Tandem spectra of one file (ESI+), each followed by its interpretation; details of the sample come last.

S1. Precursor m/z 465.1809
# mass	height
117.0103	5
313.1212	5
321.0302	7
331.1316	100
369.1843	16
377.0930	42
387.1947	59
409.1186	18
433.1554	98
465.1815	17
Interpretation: Neutral losses: CH4O to 433.1554, C4H8 to 409.1186. Tentative formulas, best first: C22H35KO6P+ 0.41. RT = 4.4 min

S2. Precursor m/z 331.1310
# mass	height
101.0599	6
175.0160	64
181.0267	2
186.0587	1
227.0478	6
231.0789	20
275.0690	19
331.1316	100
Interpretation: Tentative composition C15H24O6P+. Confidence 0.50. RT = 4.2 min.
Candidates for C15H23O6P [M+H]+, with the chance of each: CCCCOP(=O)(OCC1(CO)COC1)Oc1ccccc1 (in silico): 0.15; not listed: 0.85
Annotated peaks: 101.0599 = C5H9O2+; 175.0160 = C6H8O4P+; 227.0478 = C10H12O4P+; 231.0789 = C10H16O4P+; 275.0690 = C11H16O6P+ (C4H8 lost); 331.1316 = C15H24O6P+ (precursor)

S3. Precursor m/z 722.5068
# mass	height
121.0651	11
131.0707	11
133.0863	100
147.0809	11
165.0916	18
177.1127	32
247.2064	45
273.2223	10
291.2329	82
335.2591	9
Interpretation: [M+NH4]+ of C37H68O12; a weak lead is CCCCCCCCCc1ccc(OCCOCCOCCOCCOCCOCCOCCOCCOCCOCCOCCO)cc1 or something close to it. Confidence 0.53. RT = 6.3 min.
Candidates for C37H68O12 [M+NH4]+, with the chance of each: CCCCCCCCCc1ccc(OCCOCCOCCOCCOCCOCCOCCOCCOCCOCCOCCO)cc1: 0.39; CCCCCCC(C)(C)c1ccc(OCCOCCOCCOCCOCCOCCOCCOCCOCCOCCOCCO)cc1: 0.05; CCC(C)CCC(CC)c1ccc(OCCOCCOCCOCCOCCOCCOCCOCCOCCOCCOCCO)cc1: 0.05; CCCCCC(C)(CC)c1ccc(OCCOCCOCCOCCOCCOCCOCCOCCOCCOCCOCCO)cc1: 0.04; not listed: 0.47
Annotated peaks: 121.0651 = C8H9O+; 131.0707 = C6H11O3+; 133.0863 = C6H13O3+; 147.0809 = C10H11O+; 165.0916 = C10H13O2+; 177.1127 = C8H17O4+; 247.2064 = C17H27O+; 273.2223 = C19H29O+; 291.2329 = C19H31O2+; 335.2591 = C21H35O3+

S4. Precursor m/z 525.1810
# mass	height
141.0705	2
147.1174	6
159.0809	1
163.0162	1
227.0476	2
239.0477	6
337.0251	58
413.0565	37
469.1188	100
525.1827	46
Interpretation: Tentative composition C25H35O8P2+. Confidence 0.67. RT = 5.2 min.
Candidates for C25H34O8P2 [M+H]+, with the chance of each: CC(C)(C)c1ccc(OP2(=O)OCC3(COP(=O)(Oc4ccccc4)OC3)CO2)c(C(C)(C)C)c1 (in silico): 0.13; not listed: 0.87
Annotated peaks: 147.1174 = C11H15+; 239.0477 = C11H12O4P+; 337.0251 = C11H15O8P2+; 413.0565 = C17H19O8P2+; 469.1188 = C21H27O8P2+ (C4H8 lost); 525.1827 = C25H35O8P2+ (precursor)

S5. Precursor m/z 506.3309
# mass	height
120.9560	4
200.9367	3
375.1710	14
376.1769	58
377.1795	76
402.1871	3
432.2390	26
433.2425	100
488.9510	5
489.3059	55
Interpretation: Tentative composition C29H47NO4P+. What was isolated is the M+2 isotope of that ion. RT = 6.0 min

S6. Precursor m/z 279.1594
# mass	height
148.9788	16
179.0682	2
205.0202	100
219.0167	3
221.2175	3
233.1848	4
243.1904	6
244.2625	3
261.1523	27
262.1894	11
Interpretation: The ion is C16H23O4+. This scan alone may not settle the call. Much of the strong signal is not assigned to this ion. RT = 5.2 min

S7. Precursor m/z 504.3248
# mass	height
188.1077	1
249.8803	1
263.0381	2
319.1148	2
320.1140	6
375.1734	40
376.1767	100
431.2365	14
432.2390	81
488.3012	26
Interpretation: Tentative composition C29H47NO4P+. This scan alone may not settle the call. RT = 5.5 min

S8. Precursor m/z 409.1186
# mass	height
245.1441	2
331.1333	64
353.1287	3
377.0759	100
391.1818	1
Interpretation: Likely metal adduct ion. This scan alone may not settle the call. Confidence 0.79. RT = 4.3 min

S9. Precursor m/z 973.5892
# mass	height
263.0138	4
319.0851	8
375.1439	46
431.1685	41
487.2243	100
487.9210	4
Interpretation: Tentative composition C58H87O8P2+. This scan alone may not settle the call. RT = 5.9 min

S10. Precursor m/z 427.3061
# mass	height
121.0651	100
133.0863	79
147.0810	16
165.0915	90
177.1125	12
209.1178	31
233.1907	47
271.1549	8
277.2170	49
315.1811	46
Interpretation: Tentatively CC(C)(C)CC(C)(C)c1ccc(OCCOCCOCCOCCOCCO)cc1 (C24H42O6, [M+H]+). Confidence 0.69. RT = 6.1 min.
Candidates for C24H42O6 [M+H]+, with the chance of each: CC(C)(C)CC(C)(C)c1ccc(OCCOCCOCCOCCOCCO)cc1: 0.69; CCCCCC(C)(C)c1ccc(OCCOCCOCCOCCOCCO)cc1: 0.04; not listed: 0.27
Annotated peaks: 121.0651 = C8H9O+; 147.0810 = C10H11O+; 165.0915 = C10H13O2+; 209.1178 = C12H17O3+; 233.1907 = C16H25O+; 271.1549 = C14H23O5+; 277.2170 = C18H29O2+; 315.1811 = C16H27O6+

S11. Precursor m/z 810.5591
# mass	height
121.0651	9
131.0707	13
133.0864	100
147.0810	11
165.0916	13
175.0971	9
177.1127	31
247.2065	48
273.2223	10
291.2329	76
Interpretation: [M+NH4]+ of C41H76O14; a weak lead is CCCCCCCCCc1ccc(OCCOCCOCCOCCOCCOCCOCCOCCOCCOCCOCCOCCOCCO)cc1 or something close to it. Confidence 0.53. RT = 6.1 min.
Candidates for C41H76O14 [M+NH4]+, with the chance of each: CCCCCCCCCc1ccc(OCCOCCOCCOCCOCCOCCOCCOCCOCCOCCOCCOCCOCCO)cc1: 0.38; CCC(C)CCC(CC)c1ccc(OCCOCCOCCOCCOCCOCCOCCOCCOCCOCCOCCOCCOCCO)cc1: 0.06; CCCCCCC(C)(C)c1ccc(OCCOCCOCCOCCOCCOCCOCCOCCOCCOCCOCCOCCOCCO)cc1: 0.05; CCCCCC(C)(CC)c1ccc(OCCOCCOCCOCCOCCOCCOCCOCCOCCOCCOCCOCCOCCO)cc1: 0.04; not listed: 0.47
Annotated peaks: 121.0651 = C8H9O+; 131.0707 = C6H11O3+; 133.0864 = C6H13O3+; 147.0810 = C10H11O+; 165.0916 = C10H13O2+; 175.0971 = C8H15O4+; 177.1127 = C8H17O4+; 247.2065 = C17H27O+; 273.2223 = C19H29O+; 291.2329 = C19H31O2+

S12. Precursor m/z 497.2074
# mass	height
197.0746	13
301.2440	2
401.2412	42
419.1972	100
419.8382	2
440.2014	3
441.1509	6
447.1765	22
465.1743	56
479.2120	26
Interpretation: Tentative composition C25H30ClN6O3+. This scan alone may not settle the call. RT = 4.3 min

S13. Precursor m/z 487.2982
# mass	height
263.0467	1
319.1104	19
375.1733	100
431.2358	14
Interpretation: Tentatively CC(C)(C)c1cc2c(c(C(C)(C)C)c1)OP(=O)(O)Oc1c(cc(C(C)(C)C)cc1C(C)(C)C)C2 (C29H43O4P, [M+H]+). Class: Organic phosphoric acids and derivatives. Confidence 0.54. RT = 5.6 min.
Candidates for C29H43O4P [M+H]+, with the chance of each: CC(C)(C)c1cc2c(c(C(C)(C)C)c1)OP(=O)(O)Oc1c(cc(C(C)(C)C)cc1C(C)(C)C)C2: 0.54; CC(C)(C)c1ccc2c(C(C)(C)C)c1Cc1c(C(C)(C)C)ccc(c1C(C)(C)C)OP(=O)(O)O2: 0.04; COP1(=O)Oc2c(cc(C(C)(C)C)cc2C(C)(C)C)-c2cc(C(C)(C)C)cc(C(C)(C)C)c2O1: 0.04; CC(C)(C)c1cc2c(c(C(C)(C)C)c1)Cc1c(cc(C(C)(C)C)cc1C(C)(C)C)OP(=O)(O)O2: 0.04; not listed: 0.34
Annotated peaks: 319.1104 = C17H20O4P+; 375.1733 = C21H28O4P+; 431.2358 = C25H36O4P+ (C4H8 lost)

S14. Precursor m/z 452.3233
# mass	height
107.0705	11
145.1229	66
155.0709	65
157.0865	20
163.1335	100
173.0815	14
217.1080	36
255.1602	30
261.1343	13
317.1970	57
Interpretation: Tentatively Bis[2-(2-butoxyethoxy)ethyl] hexandioate, CCCCOCCOCCOC(=O)CCCCC(=O)OCCOCCOCCCC (C22H42O8, [M+NH4]+). Confidence 0.65. RT = 4.9 min.
Candidates for C22H42O8 [M+NH4]+, with the chance of each: Bis[2-(2-butoxyethoxy)ethyl] hexandioate, CCCCOCCOCCOC(=O)CCCCC(=O)OCCOCCOCCCC: 0.65; bis[2-[2-(2-methylpropoxy)ethoxy]ethyl] hexanedioate, CC(C)COCCOCCOC(=O)CCCCC(=O)OCCOCCOCC(C)C: 0.05; not listed: 0.30
Annotated peaks: 107.0705 = C4H11O3+; 145.1229 = C8H17O2+; 155.0709 = C8H11O3+; 157.0865 = C8H13O3+; 163.1335 = C8H19O3+; 173.0815 = C8H13O4+; 217.1080 = C10H17O5+

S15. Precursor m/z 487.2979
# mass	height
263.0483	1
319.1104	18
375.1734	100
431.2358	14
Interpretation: Tentatively CC(C)(C)c1cc2c(c(C(C)(C)C)c1)OP(=O)(O)Oc1c(cc(C(C)(C)C)cc1C(C)(C)C)C2 (C29H43O4P, [M+H]+). Confidence 0.54. RT = 5.2 min.
Candidates for C29H43O4P [M+H]+, with the chance of each: CC(C)(C)c1cc2c(c(C(C)(C)C)c1)OP(=O)(O)Oc1c(cc(C(C)(C)C)cc1C(C)(C)C)C2: 0.54; CC(C)(C)c1ccc2c(C(C)(C)C)c1Cc1c(C(C)(C)C)ccc(c1C(C)(C)C)OP(=O)(O)O2: 0.04; COP1(=O)Oc2c(cc(C(C)(C)C)cc2C(C)(C)C)-c2cc(C(C)(C)C)cc(C(C)(C)C)c2O1: 0.04; CC(C)(C)c1cc2c(c(C(C)(C)C)c1)Cc1c(cc(C(C)(C)C)cc1C(C)(C)C)OP(=O)(O)O2: 0.04; not listed: 0.34
Annotated peaks: 319.1104 = C17H20O4P+; 375.1734 = C21H28O4P+; 431.2358 = C25H36O4P+ (C4H8 lost)

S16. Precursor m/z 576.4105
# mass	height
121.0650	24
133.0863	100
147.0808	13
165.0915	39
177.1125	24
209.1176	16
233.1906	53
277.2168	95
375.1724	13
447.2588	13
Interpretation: Tentatively Anapoe-X-114, CC(C)(C)CC(C)(C)c1ccc(OCCOCCOCCOCCOCCOCCOCCOCCO)cc1 (C30H54O9, [M+NH4]+). Confidence 0.61. RT = 5.9 min.
Candidates for C30H54O9 [M+NH4]+, with the chance of each: Anapoe-X-114, CC(C)(C)CC(C)(C)c1ccc(OCCOCCOCCOCCOCCOCCOCCOCCO)cc1: 0.61; not listed: 0.39
Annotated peaks: 121.0650 = C8H9O+; 133.0863 = C6H13O3+; 147.0808 = C10H11O+; 165.0915 = C10H13O2+; 177.1125 = C8H17O4+; 209.1176 = C12H17O3+; 233.1906 = C16H25O+; 277.2168 = C18H29O2+; 447.2588 = C22H39O9+

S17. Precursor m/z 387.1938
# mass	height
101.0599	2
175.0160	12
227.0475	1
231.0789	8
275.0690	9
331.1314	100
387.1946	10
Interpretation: Neutral losses: C4H8 to 331.1314. Tentative formulas, best first: C19H32O6P+ 0.53; C24H28NaO3+ 0.08. The first would be C19H31O6P as [M+H]+. Assuming C19H32O6P+: main product ions: 331.1314 C15H24O6P+, 275.0690 C11H16O6P+, 231.0789 C10H16O4P+, 175.0160 C6H8O4P+. RT = 4.2 min

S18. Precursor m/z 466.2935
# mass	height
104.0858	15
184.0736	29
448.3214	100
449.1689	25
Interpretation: Tentative composition C22H45NO7P+. Much of the strong signal is not assigned to this ion. RT = 5.1 min

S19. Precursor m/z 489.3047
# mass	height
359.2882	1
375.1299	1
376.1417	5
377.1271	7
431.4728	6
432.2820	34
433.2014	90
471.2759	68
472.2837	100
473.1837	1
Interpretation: Tentative composition C29H44O4P+. What was isolated is the M+2 isotope of that ion. RT = 6.0 min

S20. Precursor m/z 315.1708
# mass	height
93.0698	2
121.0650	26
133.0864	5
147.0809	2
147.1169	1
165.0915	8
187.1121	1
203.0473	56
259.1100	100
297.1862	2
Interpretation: By mass alone: 165.0915 C10H13O2+, 121.0650 C8H9O+. RT = 6.1 min

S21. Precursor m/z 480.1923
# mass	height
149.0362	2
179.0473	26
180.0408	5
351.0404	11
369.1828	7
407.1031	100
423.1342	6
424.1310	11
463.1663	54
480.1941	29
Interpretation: Neutral losses: NH3 to 463.1663. Tentative formulas, best first: C24H31N3NaO4S+ 0.13. RT = 4.4 min

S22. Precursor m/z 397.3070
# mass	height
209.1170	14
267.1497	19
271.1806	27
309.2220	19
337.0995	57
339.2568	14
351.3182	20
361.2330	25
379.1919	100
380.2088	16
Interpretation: The ion is C22H41N2O4+. This ion alone may not settle the call. Much of the strong signal is not assigned to this ion. RT = 6.3 min

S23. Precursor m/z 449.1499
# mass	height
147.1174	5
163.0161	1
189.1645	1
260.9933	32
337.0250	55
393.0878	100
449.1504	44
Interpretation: Neutral losses: C4H8 to 393.0878. Tentative formulas, best first: C19H31O8P2+ 0.35; C24H27NaO5P+ 0.09. RT = 4.9 min

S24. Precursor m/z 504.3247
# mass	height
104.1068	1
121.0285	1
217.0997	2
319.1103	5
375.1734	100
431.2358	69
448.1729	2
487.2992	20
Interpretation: Tentative composition C29H47NO4P+. Confidence 0.59. RT = 5.0 min.
Candidates for C29H43O4P [M+NH4]+, with the chance of each: CC(C)(C)c1cc2c(c(C(C)(C)C)c1)OP(=O)(O)Oc1c(cc(C(C)(C)C)cc1C(C)(C)C)C2: 0.47; not listed: 0.53
Annotated peaks: 319.1103 = C17H20O4P+; 375.1734 = C21H28O4P+; 431.2358 = C25H36O4P+ (C4H11N lost); 487.2992 = C29H44O4P+ (NH3 lost)

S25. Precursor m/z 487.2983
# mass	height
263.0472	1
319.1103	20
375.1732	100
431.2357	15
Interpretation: Tentatively CC(C)(C)c1cc2c(c(C(C)(C)C)c1)OP(=O)(O)Oc1c(cc(C(C)(C)C)cc1C(C)(C)C)C2 (C29H43O4P, [M+H]+). Confidence 0.54. RT = 5.9 min.
Candidates for C29H43O4P [M+H]+, with the chance of each: CC(C)(C)c1cc2c(c(C(C)(C)C)c1)OP(=O)(O)Oc1c(cc(C(C)(C)C)cc1C(C)(C)C)C2: 0.54; CC(C)(C)c1ccc2c(C(C)(C)C)c1Cc1c(C(C)(C)C)ccc(c1C(C)(C)C)OP(=O)(O)O2: 0.04; COP1(=O)Oc2c(cc(C(C)(C)C)cc2C(C)(C)C)-c2cc(C(C)(C)C)cc(C(C)(C)C)c2O1: 0.04; CC(C)(C)c1cc2c(c(C(C)(C)C)c1)Cc1c(cc(C(C)(C)C)cc1C(C)(C)C)OP(=O)(O)O2: 0.04; not listed: 0.34
Annotated peaks: 319.1103 = C17H20O4P+; 375.1732 = C21H28O4P+; 431.2357 = C25H36O4P+ (C4H8 lost)

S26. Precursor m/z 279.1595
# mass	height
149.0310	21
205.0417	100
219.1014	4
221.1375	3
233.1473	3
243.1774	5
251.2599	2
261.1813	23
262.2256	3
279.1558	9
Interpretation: The ion is C16H23O4+. This scan alone may not settle the call. Much of the strong signal is not assigned to this ion. RT = 5.5 min

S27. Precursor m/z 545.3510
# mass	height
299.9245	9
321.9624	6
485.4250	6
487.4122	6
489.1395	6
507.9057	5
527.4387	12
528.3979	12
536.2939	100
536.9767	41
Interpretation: Tentative composition C31H50N2O4P+. This ion alone may not settle the call. Much of the strong signal is not assigned to this ion. RT = 5.2 min

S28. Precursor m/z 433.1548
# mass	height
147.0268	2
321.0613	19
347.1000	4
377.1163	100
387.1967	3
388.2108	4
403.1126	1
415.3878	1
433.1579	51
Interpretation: Tentative formulas, best first: C20H25N4O5S+ 0.29. RT = 4.3 min

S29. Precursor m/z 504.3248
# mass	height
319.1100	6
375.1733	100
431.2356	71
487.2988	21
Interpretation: Tentative composition C29H47NO4P+. Confidence 0.59. RT = 5.9 min.
Candidates for C29H43O4P [M+NH4]+, with the chance of each: CC(C)(C)c1cc2c(c(C(C)(C)C)c1)OP(=O)(O)Oc1c(cc(C(C)(C)C)cc1C(C)(C)C)C2: 0.47; not listed: 0.53
Annotated peaks: 319.1100 = C17H20O4P+; 375.1733 = C21H28O4P+; 431.2356 = C25H36O4P+ (C4H11N lost); 487.2988 = C29H44O4P+ (NH3 lost)

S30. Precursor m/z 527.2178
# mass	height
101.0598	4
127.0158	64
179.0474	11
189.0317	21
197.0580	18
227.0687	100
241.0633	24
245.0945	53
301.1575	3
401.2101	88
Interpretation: Ion C22H41O10P2+, likely [M+H]+ of C22H40O10P2; structure open. Confidence 0.81. RT = 4.4 min.
Candidates for C22H40O10P2 [M+H]+, with the chance of each: COP(=O)(OC)OCC(CO)(CO)COP(=O)(OC)Oc1ccc(C(C)(C)C)cc1C(C)(C)C (in silico): 0.14; not listed: 0.86
Annotated peaks: 101.0598 = C5H9O2+; 127.0158 = C2H8O4P+; 179.0474 = C6H12O4P+; 189.0317 = C7H10O4P+; 197.0580 = C6H14O5P+; 227.0687 = C7H16O6P+; 241.0633 = C11H14O4P+; 245.0945 = C11H18O4P+; 401.2101 = C20H34O6P+

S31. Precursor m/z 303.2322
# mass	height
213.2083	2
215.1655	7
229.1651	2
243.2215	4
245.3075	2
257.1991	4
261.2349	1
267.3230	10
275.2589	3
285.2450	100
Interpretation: Tentative composition C20H31O2+. This scan alone may not settle the call. Much of the strong signal is not assigned to this ion. RT = 5.8 min

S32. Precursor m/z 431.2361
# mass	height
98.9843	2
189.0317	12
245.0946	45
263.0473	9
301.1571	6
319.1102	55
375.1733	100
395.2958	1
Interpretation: Neutral losses: C4H8 to 375.1733. Tentative formulas, best first: C25H36O4P+ 0.64. The first would be C25H35O4P as [M+H]+. Assuming C25H36O4P+: peaks explained: 375.1733 C21H28O4P+, 319.1102 C17H20O4P+, 301.1571 C15H26O4P+, 263.0473 C13H12O4P+, 245.0946 C11H18O4P+, 189.0317 C7H10O4P+. RT = 5.3 min

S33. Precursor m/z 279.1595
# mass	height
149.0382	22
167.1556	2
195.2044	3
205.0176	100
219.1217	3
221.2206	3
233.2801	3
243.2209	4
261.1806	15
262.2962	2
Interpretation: The ion is C16H23O4+. This scan alone may not settle the call. Much of the strong signal is not assigned to this ion. RT = 6.1 min

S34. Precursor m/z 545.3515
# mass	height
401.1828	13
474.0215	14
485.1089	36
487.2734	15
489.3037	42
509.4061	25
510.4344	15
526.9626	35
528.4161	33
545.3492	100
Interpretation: Tentative composition C31H50N2O4P+. This ion alone may not settle the call. Much of the strong signal is not assigned to this ion. RT = 6.1 min

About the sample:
Mass spectrometer: LTQ Velos ETD
Method: lipidomics LC-MS/MS positive mode
Run type: pooled QC
Title: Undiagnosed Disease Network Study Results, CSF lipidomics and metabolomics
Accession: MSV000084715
